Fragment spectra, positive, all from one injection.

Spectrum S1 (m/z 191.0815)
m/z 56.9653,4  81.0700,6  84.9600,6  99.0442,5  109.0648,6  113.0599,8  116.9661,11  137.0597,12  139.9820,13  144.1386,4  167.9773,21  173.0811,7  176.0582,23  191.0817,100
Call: C10H11N2O2+; most likely C10H10N2O2 as [M+H]+. No structure assigned. tR 0.8 min.

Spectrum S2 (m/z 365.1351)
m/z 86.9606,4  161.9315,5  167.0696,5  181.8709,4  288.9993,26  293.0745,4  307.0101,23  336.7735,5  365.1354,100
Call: Best ion formula, uncertain: C20H22NaO5+. This scan alone may not settle the call. tR 1.0 min.

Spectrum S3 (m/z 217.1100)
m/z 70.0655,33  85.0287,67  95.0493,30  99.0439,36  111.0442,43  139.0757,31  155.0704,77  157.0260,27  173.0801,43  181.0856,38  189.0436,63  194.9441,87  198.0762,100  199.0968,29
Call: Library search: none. Formula: undetermined. Low-mass fragments fit 70.0655 C4H8N+. tR 0.8 min.

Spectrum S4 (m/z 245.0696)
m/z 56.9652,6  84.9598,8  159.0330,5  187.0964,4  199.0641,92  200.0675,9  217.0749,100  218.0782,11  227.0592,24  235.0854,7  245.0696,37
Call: Likely metal adduct ion. tR 1.0 min.

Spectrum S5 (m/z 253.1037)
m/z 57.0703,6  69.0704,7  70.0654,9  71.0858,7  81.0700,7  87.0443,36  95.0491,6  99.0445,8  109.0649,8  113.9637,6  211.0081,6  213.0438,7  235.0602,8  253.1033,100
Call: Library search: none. Ranked ion formulas (unconfirmed): C8H17N2O7+ (68% of fragment height). Low-mass fragments fit 99.0445 C5H7O2+, 87.0443 C4H7O2+, 81.0700 C6H9+, 71.0858 C5H11+, 69.0704 C5H9+, 57.0703 C4H9+. tR 0.7 min.

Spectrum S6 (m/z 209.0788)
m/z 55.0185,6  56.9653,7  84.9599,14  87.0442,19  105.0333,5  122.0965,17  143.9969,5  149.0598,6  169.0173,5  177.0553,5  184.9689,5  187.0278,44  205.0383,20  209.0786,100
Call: Ion formula C9H14NaO4+; adduct and structure open. This ion alone may not settle the call. tR 0.8 min.

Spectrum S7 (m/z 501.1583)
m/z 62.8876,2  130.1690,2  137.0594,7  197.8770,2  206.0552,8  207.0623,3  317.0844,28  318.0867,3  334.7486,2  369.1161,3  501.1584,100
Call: [M+Na]+ of C20H30O13; a weak lead is COc1cc(OC)c(OC2OC(COC3OCC(O)(CO)C3O)C(O)C(O)C2O)c(OC)c1 or something close to it. Class: Organooxygen compounds. tR 0.8 min.
Peaks: m/z 137.0594 C8H9O2+ | m/z 206.0552 C9H11NaO4+• | m/z 207.0623 C9H12NaO4+ | m/z 317.0844 C11H18NaO9+ loss of C9H12O4 | m/z 369.1161 C15H22NaO9+ loss of C5H8O4 | m/z 501.1584 precursor

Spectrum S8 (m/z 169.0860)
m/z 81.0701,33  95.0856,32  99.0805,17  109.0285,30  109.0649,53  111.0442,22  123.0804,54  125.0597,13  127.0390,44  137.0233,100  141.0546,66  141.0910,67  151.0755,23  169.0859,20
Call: Ion formula C9H13O3+; adduct and structure open. tR 0.8 min.
Peaks: m/z 81.0701 C6H9+ loss of C3H4O3 | m/z 95.0856 C7H11+ loss of C2H2O3 | m/z 99.0805 C6H11O+ loss of C3H2O2 | m/z 109.0285 C6H5O2+ loss of C3H8O | m/z 109.0649 C7H9O+ loss of C2H4O2 | m/z 111.0442 C6H7O2+ loss of C3H6O | m/z 123.0804 C8H11O+ loss of CH2O2 | m/z 125.0597 C7H9O2+ loss of C2H4O | m/z 127.0390 C6H7O3+ loss of C3H6 | m/z 141.0546 C7H9O3+ loss of C2H4 | m/z 141.0910 C8H13O2+ loss of CO | m/z 151.0755 C9H11O2+ loss of H2O | m/z 169.0859 precursor

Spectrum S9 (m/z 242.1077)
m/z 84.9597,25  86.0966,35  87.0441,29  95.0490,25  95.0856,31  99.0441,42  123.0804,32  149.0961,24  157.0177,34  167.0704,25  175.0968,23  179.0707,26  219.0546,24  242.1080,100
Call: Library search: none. Formula: undetermined. Low-mass fragments fit 86.0966 C5H12N+. tR 0.8 min.

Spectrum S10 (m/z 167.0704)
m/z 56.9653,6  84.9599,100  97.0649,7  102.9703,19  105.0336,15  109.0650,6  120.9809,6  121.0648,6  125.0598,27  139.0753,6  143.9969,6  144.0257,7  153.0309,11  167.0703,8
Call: Ion formula C9H11O3+; adduct and structure open. Some main peaks are unassigned, so the spectrum may be mixed. tR 1.0 min.

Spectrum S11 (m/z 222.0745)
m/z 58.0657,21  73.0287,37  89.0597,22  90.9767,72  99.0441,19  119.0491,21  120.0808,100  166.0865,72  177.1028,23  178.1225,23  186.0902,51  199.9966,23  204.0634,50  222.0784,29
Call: C11H12NO4+; most likely C11H11NO4 as [M+H]+. No structure assigned. This scan alone may not settle the call. tR 0.9 min.
Peaks: m/z 58.0657 C3H8N+ loss of C8H4O4 | m/z 73.0287 C3H5O2+ loss of C8H7NO2 | m/z 99.0441 C5H7O2+ loss of C6H5NO2 | m/z 119.0491 C8H7O+ loss of C3H5NO3 | m/z 120.0808 C8H10N+ loss of C3H2O4 | m/z 166.0865 C9H12NO2+ loss of C2O2 | m/z 222.0784 precursor

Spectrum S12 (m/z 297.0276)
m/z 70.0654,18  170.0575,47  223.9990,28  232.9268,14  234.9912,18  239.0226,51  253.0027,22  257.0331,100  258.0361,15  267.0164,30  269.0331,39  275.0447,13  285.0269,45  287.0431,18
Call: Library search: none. Ranked ion formulas (unconfirmed): C11H10N2O6P+ (73% of fragment height); C12H10ClN2O5+ (73% of fragment height). Mass differences fit CO to 269.0331, CH2O to 267.0164. Low-mass fragments fit 70.0654 C4H8N+. tR 1.0 min.

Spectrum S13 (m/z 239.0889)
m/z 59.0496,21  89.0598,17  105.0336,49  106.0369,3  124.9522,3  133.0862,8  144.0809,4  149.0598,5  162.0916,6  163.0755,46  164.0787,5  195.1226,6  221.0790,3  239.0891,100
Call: Best ion formula, uncertain: C10H16NaO5+. This scan alone may not settle the call. tR 0.8 min.
Peaks: m/z 59.0496 C3H7O+ loss of C7H9NaO4 | m/z 89.0598 C4H9O2+ loss of C6H7NaO3 | m/z 105.0336 C7H5O+ loss of C3H11NaO4 | m/z 133.0862 C6H13O3+ loss of C4H3NaO2 | m/z 149.0598 C9H9O2+ loss of CH7NaO3 | m/z 163.0755 C10H11O2+ loss of H5NaO3 | m/z 221.0790 C10H14NaO4+ loss of H2O | m/z 239.0891 precursor

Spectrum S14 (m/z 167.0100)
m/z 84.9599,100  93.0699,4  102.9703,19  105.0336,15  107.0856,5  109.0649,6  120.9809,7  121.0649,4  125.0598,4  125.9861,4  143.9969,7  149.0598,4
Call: Reads as calcium adduct ion (CaC3H8N2O2Na+). tR 0.8 min.

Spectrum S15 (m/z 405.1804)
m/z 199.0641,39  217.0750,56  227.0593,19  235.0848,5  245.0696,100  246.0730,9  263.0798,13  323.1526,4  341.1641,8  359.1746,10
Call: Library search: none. Ranked ion formulas (unconfirmed): C16H29N4O6S+ (96% of fragment height). Mass differences fit CH2O2 to 359.1746. tR 1.0 min.

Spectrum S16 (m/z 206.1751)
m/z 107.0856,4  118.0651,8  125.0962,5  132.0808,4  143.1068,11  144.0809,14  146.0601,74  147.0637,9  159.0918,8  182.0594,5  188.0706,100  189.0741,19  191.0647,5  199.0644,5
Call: Best ion formula, uncertain: C10H24NO3+. This scan alone may not settle the call. Some main peaks are unassigned, so the spectrum may be mixed. tR 1.0 min.

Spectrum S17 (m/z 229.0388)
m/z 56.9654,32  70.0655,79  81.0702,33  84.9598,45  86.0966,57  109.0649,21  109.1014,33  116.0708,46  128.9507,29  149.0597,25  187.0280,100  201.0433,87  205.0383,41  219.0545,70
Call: Reads as calcium adduct ion (CaC9H12NO2Na+). tR 0.7 min.

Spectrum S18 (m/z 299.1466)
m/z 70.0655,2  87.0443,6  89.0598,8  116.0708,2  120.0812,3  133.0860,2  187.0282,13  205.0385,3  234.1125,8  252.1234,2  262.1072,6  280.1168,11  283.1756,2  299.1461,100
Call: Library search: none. Formula: undetermined. Low-mass fragments fit 120.0812 C8H10N+, 116.0708 C5H10NO2+, 89.0598 C4H9O2+, 87.0443 C4H7O2+, 70.0655 C4H8N+. tR 0.7 min.

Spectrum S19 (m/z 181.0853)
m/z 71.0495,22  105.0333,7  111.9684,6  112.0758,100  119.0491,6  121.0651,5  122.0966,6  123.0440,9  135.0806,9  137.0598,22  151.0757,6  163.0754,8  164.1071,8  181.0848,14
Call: Ion formula C10H13O3+; adduct and structure open. This scan alone may not settle the call. Some main peaks are unassigned, so the spectrum may be mixed. tR 0.8 min.

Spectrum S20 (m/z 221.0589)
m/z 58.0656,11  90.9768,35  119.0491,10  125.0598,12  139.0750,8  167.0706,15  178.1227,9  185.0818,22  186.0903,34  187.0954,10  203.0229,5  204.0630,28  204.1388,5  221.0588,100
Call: Best ion formula, uncertain: C10H10ClN4+. This scan alone may not settle the call. tR 1.0 min.

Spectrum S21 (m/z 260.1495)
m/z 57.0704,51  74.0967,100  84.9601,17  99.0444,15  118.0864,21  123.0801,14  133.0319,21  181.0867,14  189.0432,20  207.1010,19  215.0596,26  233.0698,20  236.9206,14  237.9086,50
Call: Best ion formula, uncertain: C12H22NO5+. tR 0.9 min.
Peaks: m/z 57.0704 C4H9+ | m/z 74.0967 C4H12N+ loss of C8H10O5 | m/z 99.0444 C5H7O2+ loss of C7H15NO3 | m/z 118.0864 C5H12NO2+ loss of C7H10O3 | m/z 123.0801 C8H11O+ loss of C4H11NO4 | m/z 181.0867 C10H13O3+ loss of C2H9NO2 | m/z 207.1010 C12H15O3+ loss of 2 H2O + NH3

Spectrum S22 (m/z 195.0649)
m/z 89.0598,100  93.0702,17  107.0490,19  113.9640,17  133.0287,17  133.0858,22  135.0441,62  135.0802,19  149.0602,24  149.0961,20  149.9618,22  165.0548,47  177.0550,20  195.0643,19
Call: C10H11O4+; most likely C10H10O4 as [M+H]+. No structure assigned. tR 1.0 min.
Peaks: m/z 93.0702 C7H9+ loss of C3H2O4 | m/z 107.0490 C7H7O+ loss of C3H4O3 | m/z 133.0287 C8H5O2+ loss of C2H6O2 | m/z 135.0441 C8H7O2+ loss of C2H4O2 | m/z 149.0602 C9H9O2+ loss of CH2O2 | m/z 165.0548 C9H9O3+ loss of CH2O | m/z 177.0550 C10H9O3+ loss of H2O | m/z 195.0643 precursor
Structure candidates for C10H10O4 [M+H]+, most likely first: Piperonyl acetate, CC(=O)OCc1ccc2c(c1)OCO2 11% | none of these 89%

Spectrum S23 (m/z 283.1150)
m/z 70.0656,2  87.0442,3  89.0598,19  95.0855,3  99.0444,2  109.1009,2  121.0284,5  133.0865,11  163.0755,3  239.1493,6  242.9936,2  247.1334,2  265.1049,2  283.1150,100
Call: Best ion formula, uncertain: C12H20NaO6+. This scan alone may not settle the call. tR 0.9 min.
Peaks: m/z 87.0442 C4H7O2+ loss of C8H13NaO4 | m/z 89.0598 C4H9O2+ loss of C8H11NaO4 | m/z 95.0855 C7H11+ loss of C5H9NaO6 | m/z 99.0444 C5H7O2+ loss of C7H13NaO4 | m/z 109.1009 C8H13+ loss of C4H7NaO6 | m/z 121.0284 C7H5O2+ loss of C5H15NaO4 | m/z 133.0865 C6H13O3+ loss of C6H7NaO3 | m/z 163.0755 C10H11O2+ loss of C2H9NaO4 | m/z 265.1049 C12H18NaO5+ loss of H2O | m/z 283.1150 precursor

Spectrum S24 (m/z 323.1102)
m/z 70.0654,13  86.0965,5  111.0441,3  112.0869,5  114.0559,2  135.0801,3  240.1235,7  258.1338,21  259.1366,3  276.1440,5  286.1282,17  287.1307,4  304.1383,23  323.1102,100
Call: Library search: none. Formula: undetermined. Low-mass fragments fit 114.0559 C5H8NO2+, 86.0965 C5H12N+, 70.0654 C4H8N+. tR 0.7 min.

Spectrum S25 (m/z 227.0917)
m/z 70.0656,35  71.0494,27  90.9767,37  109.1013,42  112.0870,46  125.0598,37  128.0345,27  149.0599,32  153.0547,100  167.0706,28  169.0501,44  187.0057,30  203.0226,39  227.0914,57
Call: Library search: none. Formula: undetermined. Mass differences fit C2H4O2 to 167.0706. Low-mass fragments fit 109.1013 C8H13+, 70.0656 C4H8N+. tR 0.9 min.

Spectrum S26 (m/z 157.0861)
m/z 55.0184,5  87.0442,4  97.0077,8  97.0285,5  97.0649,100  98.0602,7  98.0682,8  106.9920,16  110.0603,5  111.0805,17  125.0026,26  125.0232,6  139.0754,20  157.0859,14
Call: C8H13O3+; most likely C8H12O3 as [M+H]+. No structure assigned. tR 0.9 min.
Peaks: m/z 55.0184 C3H3O+ loss of C5H10O2 | m/z 87.0442 C4H7O2+ loss of C4H6O | m/z 97.0285 C5H5O2+ loss of C3H8O | m/z 97.0649 C6H9O+ loss of C2H4O2 | m/z 111.0805 C7H11O+ loss of CH2O2 | m/z 139.0754 C8H11O2+ loss of H2O | m/z 157.0859 precursor
Structure candidates for C8H12O3 [M+H]+, most likely first: 6-(2-oxopropyl)oxan-2-one, CC(=O)CC1CCCC(=O)O1 14% | 5-butanoyloxolan-2-one, CCCC(=O)C1CCC(=O)O1 8% | 3-(3-oxobutyl)oxolan-2-one, CC(=O)CCC1CCOC1=O 4% | none of these 74%

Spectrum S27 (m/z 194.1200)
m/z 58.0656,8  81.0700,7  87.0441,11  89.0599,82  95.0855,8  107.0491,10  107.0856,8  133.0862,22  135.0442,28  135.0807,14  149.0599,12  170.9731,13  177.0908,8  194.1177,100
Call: C11H16NO2+; most likely C11H15NO2 as [M+H]+. No structure assigned. tR 0.7 min.
Peaks: m/z 58.0656 C3H8N+ loss of C8H8O2 | m/z 81.0700 C6H9+ loss of C5H7NO2 | m/z 87.0441 C4H7O2+ loss of C7H9N | m/z 95.0855 C7H11+ loss of C4H5NO2 | m/z 107.0491 C7H7O+ loss of C4H9NO | m/z 107.0856 C8H11+ loss of C3H5NO2 | m/z 135.0442 C8H7O2+ loss of C3H9N | m/z 135.0807 C9H11O+ loss of C2H5NO | m/z 149.0599 C9H9O2+ loss of C2H7N | m/z 177.0908 C11H13O2+ loss of NH3 | m/z 194.1177 precursor

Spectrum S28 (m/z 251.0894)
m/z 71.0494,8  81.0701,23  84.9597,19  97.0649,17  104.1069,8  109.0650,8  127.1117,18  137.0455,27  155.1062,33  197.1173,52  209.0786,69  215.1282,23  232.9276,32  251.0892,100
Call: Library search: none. Formula: undetermined. Mass differences fit C2H2O to 209.0786. Low-mass fragments fit 104.1069 C5H14NO+, 81.0701 C6H9+. tR 0.9 min.

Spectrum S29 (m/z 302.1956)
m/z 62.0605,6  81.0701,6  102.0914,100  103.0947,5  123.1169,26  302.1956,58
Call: Tentatively CC1(C)CC(OC(=O)CCC(=O)O)CC(C)(C)N1CCO (C15H27NO5, [M+H]+). tR 0.9 min.
Peaks: m/z 62.0605 C2H8NO+ | m/z 81.0701 C6H9+ | m/z 102.0914 C5H12NO+ | m/z 123.1169 C9H15+ loss of C6H13NO5 | m/z 302.1956 precursor
Structure candidates for C15H27NO5 [M+H]+, most likely first: CC1(C)CC(OC(=O)CCC(=O)O)CC(C)(C)N1CCO 66% | CC1(C)CC(O)CC(C)(C)N1CCOC(=O)CCC(=O)O 5% | CCON1C(C)(C)CC(OC(=O)CCC(=O)O)CC1(C)C 4% | CC(O)N1C(C)(C)CC(OC(=O)CCC(=O)O)CC1(C)C 3% | none of these 22%

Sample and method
Organism: Homo sapiens
Mass spectrometer: Q Exactive
Sample: method: C18 reverse phase, positive ESI, Q Exactive; material: arm skin swab; time: day 5; extract: ethanol-water (9:1)
Tags: SEED, untargeted metabolomics, fecal
Accession: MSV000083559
